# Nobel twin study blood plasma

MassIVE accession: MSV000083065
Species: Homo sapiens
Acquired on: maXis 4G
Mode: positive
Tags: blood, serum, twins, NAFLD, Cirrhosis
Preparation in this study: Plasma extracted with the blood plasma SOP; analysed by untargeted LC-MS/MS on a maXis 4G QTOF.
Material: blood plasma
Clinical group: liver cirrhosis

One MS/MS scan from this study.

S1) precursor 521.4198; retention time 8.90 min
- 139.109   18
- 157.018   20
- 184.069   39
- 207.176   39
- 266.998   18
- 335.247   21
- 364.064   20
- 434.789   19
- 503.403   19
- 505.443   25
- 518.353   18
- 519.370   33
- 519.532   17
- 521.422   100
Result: Ion formula probably C32H57O5+. This scan alone may not settle the call. Much of the strong signal is not assigned to this ion.
